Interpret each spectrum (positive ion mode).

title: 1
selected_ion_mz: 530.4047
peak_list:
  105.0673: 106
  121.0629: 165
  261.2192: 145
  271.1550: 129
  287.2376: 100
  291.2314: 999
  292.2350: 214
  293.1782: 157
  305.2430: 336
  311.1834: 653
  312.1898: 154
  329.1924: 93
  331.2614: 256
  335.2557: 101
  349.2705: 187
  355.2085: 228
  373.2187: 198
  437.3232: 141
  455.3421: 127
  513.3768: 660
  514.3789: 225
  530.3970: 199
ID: Ion formula probably C29H56NO7+. (p = 0.78). It comes off at 1671 s.
Fragment ions: 513.3768 C29H53O7+ loss of NH3 | 455.3421 C26H47O6+ loss of C3H9NO | 437.3232 C26H45O5+ loss of C3H11NO2 | 373.2187 C19H33O7+ | 291.2314 C19H31O2+ | 287.2376 C20H31O+ | 271.1550 C14H23O5+ | 261.2192 C18H29O+

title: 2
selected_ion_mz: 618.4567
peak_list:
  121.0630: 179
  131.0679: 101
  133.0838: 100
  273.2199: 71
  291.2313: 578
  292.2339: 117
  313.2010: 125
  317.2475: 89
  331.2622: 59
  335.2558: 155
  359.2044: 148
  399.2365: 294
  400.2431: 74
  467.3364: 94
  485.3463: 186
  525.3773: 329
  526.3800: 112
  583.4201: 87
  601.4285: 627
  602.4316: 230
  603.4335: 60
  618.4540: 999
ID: Ion formula probably C33H64NO9+. (p = 0.82). It comes off at 1668 s.
Fragment ions: 618.4540 precursor | 601.4285 C33H61O9+ loss of NH3 | 583.4201 C33H59O8+ loss of H2O + NH3 | 525.3773 C30H53O7+ loss of C3H11NO2 | 485.3463 C27H49O7+ | 359.2044 C18H31O7+ | 335.2558 C21H35O3+ | 331.2622 C22H35O2+ | 317.2475 C21H33O2+ | 313.2010 C17H29O5+ | 291.2313 C19H31O2+ | 273.2199 C19H29O+ | 121.0630 C8H9O+

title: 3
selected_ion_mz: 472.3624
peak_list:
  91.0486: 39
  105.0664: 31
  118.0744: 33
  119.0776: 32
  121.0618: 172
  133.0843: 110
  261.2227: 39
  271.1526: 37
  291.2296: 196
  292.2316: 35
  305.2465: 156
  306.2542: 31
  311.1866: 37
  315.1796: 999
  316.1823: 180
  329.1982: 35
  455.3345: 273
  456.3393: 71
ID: C26H50NO6+; most likely C26H46O6 as [M+NH4]+. No structure assigned. (p = 0.76). It comes off at 1624 s.
Fragment ions: 455.3345 C26H47O6+ loss of NH3 | 315.1796 C16H27O6+

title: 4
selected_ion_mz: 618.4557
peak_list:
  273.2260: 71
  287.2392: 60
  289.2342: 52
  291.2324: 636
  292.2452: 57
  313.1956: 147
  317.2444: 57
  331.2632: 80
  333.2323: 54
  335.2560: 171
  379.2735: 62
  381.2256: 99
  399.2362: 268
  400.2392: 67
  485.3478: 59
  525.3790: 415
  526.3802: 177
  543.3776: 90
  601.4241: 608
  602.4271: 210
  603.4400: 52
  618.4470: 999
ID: Ranked ion formulas (unconfirmed): C40H60NO4+ (score 0.32, explains 92%). Neutral losses: NH3 to 601.4241. It comes off at 1640 s.

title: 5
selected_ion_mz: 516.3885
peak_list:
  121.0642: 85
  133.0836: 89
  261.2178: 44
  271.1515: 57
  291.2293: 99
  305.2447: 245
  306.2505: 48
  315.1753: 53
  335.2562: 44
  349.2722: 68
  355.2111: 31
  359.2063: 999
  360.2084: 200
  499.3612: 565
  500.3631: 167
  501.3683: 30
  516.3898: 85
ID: C28H54NO7+; most likely C28H50O7 as [M+NH4]+. No structure assigned. (p = 0.82). It comes off at 1604 s.
Fragment ions: 516.3898 precursor | 499.3612 C28H51O7+ loss of NH3 | 359.2063 C18H31O7+ | 121.0642 C8H9O+
Candidates for C28H50O7 [M+NH4]+, with the chance of each: CCCCCCCCCCc1ccc(OCCOCCOCCOCCOCCOCCO)cc1, p=18% | something else, p=82%

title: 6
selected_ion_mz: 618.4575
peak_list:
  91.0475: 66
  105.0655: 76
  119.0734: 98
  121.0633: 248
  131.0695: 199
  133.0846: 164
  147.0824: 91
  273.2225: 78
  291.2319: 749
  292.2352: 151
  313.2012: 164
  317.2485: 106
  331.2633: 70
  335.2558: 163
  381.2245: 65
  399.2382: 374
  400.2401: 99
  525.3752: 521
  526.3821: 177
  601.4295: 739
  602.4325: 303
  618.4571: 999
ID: Ion formula probably C33H64NO9+. (p = 0.82). It comes off at 1671 s.
Fragment ions: 618.4571 precursor | 601.4295 C33H61O9+ loss of NH3 | 525.3752 C30H53O7+ loss of C3H11NO2 | 335.2558 C21H35O3+ | 331.2633 C22H35O2+ | 317.2485 C21H33O2+ | 313.2012 C17H29O5+ | 291.2319 C19H31O2+ | 273.2225 C19H29O+ | 147.0824 C10H11O+ | 131.0695 C6H11O3+ | 121.0633 C8H9O+

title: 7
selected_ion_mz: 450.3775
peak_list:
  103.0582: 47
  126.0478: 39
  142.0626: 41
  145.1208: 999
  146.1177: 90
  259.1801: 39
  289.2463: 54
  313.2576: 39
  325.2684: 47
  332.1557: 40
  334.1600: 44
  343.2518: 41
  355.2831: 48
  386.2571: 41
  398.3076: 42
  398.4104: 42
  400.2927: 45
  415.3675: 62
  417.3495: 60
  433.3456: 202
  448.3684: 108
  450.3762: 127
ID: Ranked ion formulas (unconfirmed): C24H52NO6+ (score 0.09, explains 55%). It comes off at 1619 s.

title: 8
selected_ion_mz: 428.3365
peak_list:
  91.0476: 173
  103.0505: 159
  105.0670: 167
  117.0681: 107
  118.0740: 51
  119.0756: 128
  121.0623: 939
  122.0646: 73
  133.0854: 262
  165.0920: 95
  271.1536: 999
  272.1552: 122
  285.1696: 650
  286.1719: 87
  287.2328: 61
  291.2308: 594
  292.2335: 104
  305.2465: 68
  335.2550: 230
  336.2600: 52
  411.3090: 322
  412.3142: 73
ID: C24H46NO5+; most likely C24H42O5 as [M+NH4]+. No structure assigned. Much of the strong signal is not assigned to this ion. It comes off at 1633 s.

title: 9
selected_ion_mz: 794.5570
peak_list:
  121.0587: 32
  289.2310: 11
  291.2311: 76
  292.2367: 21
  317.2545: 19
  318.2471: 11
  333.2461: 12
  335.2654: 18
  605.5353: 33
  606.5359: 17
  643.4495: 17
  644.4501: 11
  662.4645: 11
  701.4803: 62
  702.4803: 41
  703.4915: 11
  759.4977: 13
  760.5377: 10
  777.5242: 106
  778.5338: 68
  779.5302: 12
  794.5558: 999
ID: Neutral losses: NH3 to 777.5242, C3H9NO2 to 703.4915. It comes off at 1630 s.

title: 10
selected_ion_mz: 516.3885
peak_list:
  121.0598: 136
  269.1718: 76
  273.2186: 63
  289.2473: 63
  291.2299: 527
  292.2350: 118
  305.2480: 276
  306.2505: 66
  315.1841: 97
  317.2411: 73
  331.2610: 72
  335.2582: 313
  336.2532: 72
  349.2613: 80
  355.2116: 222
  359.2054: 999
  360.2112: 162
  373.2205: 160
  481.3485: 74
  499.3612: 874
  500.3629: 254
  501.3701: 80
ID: C28H54NO7+; most likely C28H50O7 as [M+NH4]+. No structure assigned. (p = 0.81). It comes off at 1601 s.
Fragment ions: 499.3612 C28H51O7+ loss of NH3 | 481.3485 C28H49O6+ loss of H2O + NH3 | 373.2205 C19H33O7+ | 359.2054 C18H31O7+ | 349.2613 C18H37O6+ | 315.1841 C16H27O6+ | 273.2186 C19H29O+
Candidates for C28H50O7 [M+NH4]+, with the chance of each: CCCCCCCCCCc1ccc(OCCOCCOCCOCCOCCOCCO)cc1, p=18% | something else, p=82%

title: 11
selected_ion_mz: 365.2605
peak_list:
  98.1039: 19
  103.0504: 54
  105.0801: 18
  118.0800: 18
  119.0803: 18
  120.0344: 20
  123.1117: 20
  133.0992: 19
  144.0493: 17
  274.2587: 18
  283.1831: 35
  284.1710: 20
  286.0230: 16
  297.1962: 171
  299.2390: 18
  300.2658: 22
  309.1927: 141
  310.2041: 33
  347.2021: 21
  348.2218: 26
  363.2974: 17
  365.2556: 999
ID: Neutral losses: C5H8 to 297.1962. Small ions: 119.0803 C4H11N2O2+. It comes off at 1657 s.

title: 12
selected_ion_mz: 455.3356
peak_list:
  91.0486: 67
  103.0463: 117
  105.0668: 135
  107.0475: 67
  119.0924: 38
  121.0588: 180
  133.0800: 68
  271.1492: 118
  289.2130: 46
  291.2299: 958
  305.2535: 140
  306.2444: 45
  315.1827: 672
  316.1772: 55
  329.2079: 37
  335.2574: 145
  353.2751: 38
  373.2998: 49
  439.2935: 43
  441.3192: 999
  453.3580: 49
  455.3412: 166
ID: Ion formula probably C26H47O6+. This ion alone may not settle the call. (p = 0.66). It comes off at 1625 s.
Fragment ions: 455.3412 precursor | 441.3192 C25H45O6+ loss of CH2 | 373.2998 C21H41O5+ loss of C5H6O | 335.2574 C21H35O3+ | 315.1827 C16H27O6+ | 291.2299 C19H31O2+ | 107.0475 C7H7O+

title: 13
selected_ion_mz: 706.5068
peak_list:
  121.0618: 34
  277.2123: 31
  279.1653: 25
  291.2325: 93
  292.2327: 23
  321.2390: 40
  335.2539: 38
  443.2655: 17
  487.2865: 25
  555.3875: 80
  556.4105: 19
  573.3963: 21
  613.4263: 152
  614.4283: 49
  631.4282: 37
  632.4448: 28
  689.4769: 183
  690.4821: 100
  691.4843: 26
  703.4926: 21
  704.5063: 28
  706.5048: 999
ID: Ranked ion formulas (unconfirmed): C39H68N3O8+ (score 0.10, explains 93%). Neutral losses: NH3 to 689.4769. It comes off at 1631 s.

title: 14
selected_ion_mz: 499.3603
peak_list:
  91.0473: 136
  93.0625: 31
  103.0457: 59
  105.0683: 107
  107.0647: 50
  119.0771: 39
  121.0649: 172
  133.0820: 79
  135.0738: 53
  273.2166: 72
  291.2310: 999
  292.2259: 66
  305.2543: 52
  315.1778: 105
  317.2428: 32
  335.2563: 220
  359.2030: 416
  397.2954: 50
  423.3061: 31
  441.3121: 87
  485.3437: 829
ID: Ion formula probably C28H51O7+. This ion alone may not settle the call. (p = 0.57). It comes off at 1620 s.
Fragment ions: 485.3437 C27H49O7+ loss of CH2 | 397.2954 C23H41O5+ | 359.2030 C18H31O7+ | 335.2563 C21H35O3+ | 315.1778 C16H27O6+ | 291.2310 C19H31O2+ | 121.0649 C8H9O+ | 105.0683 C8H9+

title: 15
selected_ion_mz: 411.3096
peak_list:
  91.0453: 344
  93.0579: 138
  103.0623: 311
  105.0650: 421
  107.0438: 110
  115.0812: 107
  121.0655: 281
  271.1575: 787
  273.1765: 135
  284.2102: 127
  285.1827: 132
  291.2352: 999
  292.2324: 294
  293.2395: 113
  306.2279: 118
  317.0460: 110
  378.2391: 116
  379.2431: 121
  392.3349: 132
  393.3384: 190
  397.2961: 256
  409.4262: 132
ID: Ion formula probably C24H43O5+. This ion alone may not settle the call. It comes off at 1633 s.

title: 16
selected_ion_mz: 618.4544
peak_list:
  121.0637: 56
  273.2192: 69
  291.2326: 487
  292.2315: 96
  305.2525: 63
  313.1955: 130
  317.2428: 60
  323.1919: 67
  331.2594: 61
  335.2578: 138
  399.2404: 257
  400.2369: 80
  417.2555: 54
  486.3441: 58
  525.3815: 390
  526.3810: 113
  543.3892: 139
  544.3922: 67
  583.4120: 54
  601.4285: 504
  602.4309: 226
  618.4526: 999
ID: Ion formula probably C33H64NO9+. (p = 0.82). It comes off at 1648 s.
Fragment ions: 618.4526 precursor | 601.4285 C33H61O9+ loss of NH3 | 543.3892 C30H55O8+ loss of C3H9NO | 525.3815 C30H53O7+ loss of C3H11NO2 | 486.3441 C26H48NO7+ | 335.2578 C21H35O3+ | 313.1955 C24H25+ | 291.2326 C19H31O2+ | 273.2192 C19H29O+ | 121.0637 C8H9O+

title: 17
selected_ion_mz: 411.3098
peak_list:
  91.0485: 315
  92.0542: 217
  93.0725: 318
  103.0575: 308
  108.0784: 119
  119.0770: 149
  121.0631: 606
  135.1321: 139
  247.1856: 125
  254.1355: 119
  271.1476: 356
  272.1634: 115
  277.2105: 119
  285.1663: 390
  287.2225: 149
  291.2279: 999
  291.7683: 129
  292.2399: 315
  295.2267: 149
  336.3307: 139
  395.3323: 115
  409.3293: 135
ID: Ion formula probably C24H43O5+. This ion alone may not settle the call. Much of the strong signal is not assigned to this ion. It comes off at 1636 s.

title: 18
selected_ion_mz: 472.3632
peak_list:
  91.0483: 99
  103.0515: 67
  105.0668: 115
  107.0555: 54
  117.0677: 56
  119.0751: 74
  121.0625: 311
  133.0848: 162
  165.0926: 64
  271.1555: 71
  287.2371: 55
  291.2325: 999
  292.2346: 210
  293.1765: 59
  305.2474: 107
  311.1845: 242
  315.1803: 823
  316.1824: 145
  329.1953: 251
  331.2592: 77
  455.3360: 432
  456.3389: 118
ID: C26H50NO6+; most likely C26H46O6 as [M+NH4]+. No structure assigned. Much of the strong signal is not assigned to this ion. It comes off at 1627 s.

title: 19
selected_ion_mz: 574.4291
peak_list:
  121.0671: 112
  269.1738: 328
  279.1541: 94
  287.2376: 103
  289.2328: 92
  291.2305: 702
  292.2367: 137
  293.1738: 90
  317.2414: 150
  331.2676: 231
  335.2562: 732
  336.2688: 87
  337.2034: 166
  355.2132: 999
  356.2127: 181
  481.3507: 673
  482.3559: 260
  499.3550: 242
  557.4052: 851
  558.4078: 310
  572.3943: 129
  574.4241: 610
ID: Ranked ion formulas (unconfirmed): C30H60N3O5S+ (score 0.09, explains 97%). Neutral losses: NH3 to 557.4052. It comes off at 1652 s.

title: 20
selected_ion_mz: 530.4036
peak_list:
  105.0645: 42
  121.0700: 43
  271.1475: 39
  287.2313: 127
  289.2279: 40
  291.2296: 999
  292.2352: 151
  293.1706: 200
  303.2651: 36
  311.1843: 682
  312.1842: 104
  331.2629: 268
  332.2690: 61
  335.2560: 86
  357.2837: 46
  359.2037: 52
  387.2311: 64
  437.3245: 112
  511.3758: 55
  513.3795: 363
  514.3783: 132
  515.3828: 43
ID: Ion formula probably C29H56NO7+. A better scan would help confirm this. (p = 0.74). It comes off at 1662 s.
Fragment ions: 514.3783 C28H52NO7+ loss of CH4 | 513.3795 C29H53O7+ loss of NH3 | 437.3245 C26H45O5+ loss of C3H11NO2 | 359.2037 C18H31O7+ | 291.2296 C19H31O2+

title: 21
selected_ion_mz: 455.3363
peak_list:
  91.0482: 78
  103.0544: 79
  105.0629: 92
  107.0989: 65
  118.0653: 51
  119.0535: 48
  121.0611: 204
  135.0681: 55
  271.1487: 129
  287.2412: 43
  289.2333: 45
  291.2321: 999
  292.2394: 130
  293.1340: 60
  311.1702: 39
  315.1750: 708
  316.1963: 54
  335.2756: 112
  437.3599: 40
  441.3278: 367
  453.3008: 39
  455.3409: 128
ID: Ion formula probably C26H47O6+. This ion alone may not settle the call. Much of the strong signal is not assigned to this ion. It comes off at 1627 s.

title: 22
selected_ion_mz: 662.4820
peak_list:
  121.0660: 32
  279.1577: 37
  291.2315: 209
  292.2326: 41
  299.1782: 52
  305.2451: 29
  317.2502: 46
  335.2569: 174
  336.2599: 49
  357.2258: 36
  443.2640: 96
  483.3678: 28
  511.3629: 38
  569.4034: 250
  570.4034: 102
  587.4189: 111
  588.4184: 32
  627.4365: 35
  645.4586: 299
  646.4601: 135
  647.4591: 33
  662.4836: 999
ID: Ion formula probably C35H68NO10+. (p = 0.82). It comes off at 1639 s.
Fragment ions: 662.4836 precursor | 645.4586 C35H65O10+ loss of NH3 | 588.4184 C31H58NO9+ loss of C4H10O | 587.4189 C32H59O9+ loss of C3H9NO | 569.4034 C32H57O8+ loss of C3H11NO2 | 483.3678 C28H51O6+ | 335.2569 C21H35O3+ | 317.2502 C21H33O2+ | 305.2451 C20H33O2+ | 299.1782 C23H23+ | 291.2315 C19H31O2+ | 279.1577 C16H23O4+ | 121.0660 C8H9O+

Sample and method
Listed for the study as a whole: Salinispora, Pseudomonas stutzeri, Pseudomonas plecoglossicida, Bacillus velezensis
MS platform: micrOTOF-Q II
Preparation in this study: Cultivation in A1 liquid medium, ethyl acetate extraction, LC-MS on micrOTOF-Q II.
This injection: extract: ethyl acetate; material: culture extract; medium: A1 liquid medium
Dataset: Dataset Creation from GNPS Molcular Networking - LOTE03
Tags: Marine, Bacteria
